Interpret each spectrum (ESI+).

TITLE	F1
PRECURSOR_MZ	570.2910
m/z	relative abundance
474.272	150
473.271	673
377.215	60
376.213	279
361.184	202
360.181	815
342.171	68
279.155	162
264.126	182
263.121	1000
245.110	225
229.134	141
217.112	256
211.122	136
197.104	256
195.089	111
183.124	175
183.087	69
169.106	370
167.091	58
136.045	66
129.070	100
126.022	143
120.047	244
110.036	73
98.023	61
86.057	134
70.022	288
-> Fragments with one fitting formula: 98.023 C4H4NO2+. Elutes at 3.2 min.

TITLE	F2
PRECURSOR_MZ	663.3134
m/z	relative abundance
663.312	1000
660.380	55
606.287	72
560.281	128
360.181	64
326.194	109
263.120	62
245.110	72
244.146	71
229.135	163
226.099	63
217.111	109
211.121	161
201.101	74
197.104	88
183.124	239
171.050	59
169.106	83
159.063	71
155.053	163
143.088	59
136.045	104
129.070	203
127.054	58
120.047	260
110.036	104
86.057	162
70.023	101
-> Fragments with one fitting formula: 127.054 C10H7+. Elutes at 3.2 min.

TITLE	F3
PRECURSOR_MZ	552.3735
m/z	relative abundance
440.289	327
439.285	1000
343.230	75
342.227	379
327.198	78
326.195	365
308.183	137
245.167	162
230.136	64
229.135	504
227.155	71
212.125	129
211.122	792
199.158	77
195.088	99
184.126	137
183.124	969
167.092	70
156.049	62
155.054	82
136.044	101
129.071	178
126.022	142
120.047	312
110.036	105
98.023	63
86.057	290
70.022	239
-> Fragments with one fitting formula: 98.023 C4H4NO2+. Elutes at 3.2 min.

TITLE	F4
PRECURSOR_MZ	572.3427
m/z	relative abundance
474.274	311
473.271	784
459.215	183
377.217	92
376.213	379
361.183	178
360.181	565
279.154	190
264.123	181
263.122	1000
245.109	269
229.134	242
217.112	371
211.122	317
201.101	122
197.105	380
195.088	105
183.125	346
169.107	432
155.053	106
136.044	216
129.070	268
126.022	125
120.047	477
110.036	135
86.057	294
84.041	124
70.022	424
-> Unknown. Elutes at 3.3 min.

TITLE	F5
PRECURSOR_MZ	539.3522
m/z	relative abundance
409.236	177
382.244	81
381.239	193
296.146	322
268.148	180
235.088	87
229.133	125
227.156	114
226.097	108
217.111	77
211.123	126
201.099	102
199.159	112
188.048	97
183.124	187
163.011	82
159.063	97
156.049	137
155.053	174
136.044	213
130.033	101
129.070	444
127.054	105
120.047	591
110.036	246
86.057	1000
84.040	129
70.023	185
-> Fragments with one fitting formula: 127.054 C10H7+. Elutes at 3.4 min.

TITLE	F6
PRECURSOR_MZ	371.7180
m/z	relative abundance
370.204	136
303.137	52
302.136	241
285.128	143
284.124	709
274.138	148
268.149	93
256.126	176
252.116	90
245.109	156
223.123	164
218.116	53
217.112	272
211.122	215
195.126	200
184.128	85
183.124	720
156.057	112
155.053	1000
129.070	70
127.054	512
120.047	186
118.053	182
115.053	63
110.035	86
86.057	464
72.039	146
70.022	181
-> Fragments with one fitting formula: 127.054 C10H7+. Elutes at 3.5 min.

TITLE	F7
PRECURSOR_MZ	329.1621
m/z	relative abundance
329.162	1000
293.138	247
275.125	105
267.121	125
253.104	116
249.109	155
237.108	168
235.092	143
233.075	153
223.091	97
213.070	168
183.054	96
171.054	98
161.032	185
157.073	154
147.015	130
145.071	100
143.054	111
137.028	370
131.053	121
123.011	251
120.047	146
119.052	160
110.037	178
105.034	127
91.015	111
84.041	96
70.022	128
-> No confident match or formula. Elutes at 3.6 min.

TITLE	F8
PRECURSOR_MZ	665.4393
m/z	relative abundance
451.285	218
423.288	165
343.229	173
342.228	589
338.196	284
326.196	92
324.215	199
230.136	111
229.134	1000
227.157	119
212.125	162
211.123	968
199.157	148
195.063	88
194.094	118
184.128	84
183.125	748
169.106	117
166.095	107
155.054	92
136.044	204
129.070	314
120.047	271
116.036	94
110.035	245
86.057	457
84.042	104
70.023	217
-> Fragments with one fitting formula: 110.035 C4H4N3O+. Elutes at 3.6 min.

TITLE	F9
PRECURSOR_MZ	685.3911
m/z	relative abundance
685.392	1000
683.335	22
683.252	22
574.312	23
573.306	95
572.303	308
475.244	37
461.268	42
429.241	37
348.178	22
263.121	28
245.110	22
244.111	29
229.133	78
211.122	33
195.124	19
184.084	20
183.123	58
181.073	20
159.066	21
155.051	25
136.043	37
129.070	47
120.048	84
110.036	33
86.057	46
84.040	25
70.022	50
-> Not annotated. Elutes at 3.7 min.

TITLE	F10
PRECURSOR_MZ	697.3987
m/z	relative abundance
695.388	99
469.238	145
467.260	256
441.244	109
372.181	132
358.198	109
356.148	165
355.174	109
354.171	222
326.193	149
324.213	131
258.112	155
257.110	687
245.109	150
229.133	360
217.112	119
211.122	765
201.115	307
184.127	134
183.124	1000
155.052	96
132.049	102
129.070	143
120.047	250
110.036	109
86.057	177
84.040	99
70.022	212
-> Unassigned. Elutes at 3.7 min.

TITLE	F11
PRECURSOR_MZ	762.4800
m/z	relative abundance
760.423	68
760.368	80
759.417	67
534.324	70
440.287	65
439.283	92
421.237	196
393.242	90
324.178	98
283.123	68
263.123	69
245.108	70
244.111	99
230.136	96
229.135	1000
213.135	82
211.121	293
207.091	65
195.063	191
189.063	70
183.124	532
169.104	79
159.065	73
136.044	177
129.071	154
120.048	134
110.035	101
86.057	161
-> Fragments with one fitting formula: 110.035 C4H4N3O+. Elutes at 3.8 min.

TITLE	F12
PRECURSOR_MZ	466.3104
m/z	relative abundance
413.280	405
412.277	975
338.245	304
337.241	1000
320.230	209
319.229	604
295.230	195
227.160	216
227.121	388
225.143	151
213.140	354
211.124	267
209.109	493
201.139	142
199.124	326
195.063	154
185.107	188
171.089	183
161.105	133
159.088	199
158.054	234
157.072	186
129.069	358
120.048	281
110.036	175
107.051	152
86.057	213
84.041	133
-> Precursor loses 3 H2O to 412.277. Elutes at 3.8 min.

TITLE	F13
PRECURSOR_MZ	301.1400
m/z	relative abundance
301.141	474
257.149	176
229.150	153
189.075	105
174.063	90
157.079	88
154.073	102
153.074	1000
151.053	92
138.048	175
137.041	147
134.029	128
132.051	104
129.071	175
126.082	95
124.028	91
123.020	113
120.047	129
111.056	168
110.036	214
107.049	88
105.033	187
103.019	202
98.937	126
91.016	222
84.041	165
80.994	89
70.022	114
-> Precursor loses CO2 to 257.149. Fragments with one fitting formula: 107.049 C7H7O+. Elutes at 3.8 min.

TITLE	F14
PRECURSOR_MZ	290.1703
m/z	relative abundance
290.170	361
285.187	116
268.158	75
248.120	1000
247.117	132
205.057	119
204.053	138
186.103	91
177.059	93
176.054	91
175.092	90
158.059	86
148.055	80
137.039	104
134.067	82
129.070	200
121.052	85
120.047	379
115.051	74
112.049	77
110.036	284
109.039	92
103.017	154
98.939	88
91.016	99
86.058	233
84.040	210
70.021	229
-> No confident match or formula. Elutes at 3.9 min.

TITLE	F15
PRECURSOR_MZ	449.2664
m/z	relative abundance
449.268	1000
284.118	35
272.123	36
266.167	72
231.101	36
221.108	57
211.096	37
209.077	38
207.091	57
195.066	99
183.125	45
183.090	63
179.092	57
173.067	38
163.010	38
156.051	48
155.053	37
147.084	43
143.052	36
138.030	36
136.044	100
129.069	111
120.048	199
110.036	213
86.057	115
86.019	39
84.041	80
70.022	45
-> No annotation. Elutes at 3.9 min.

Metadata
Sample origin: Paenibacillus
Acquired on: impact HD
Run details: material: bacterial culture extract; treatment: coffee extract; time: 96 h; medium: Nutrient Broth
Data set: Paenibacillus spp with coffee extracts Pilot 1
Keywords: Paenibacillus, Coffee
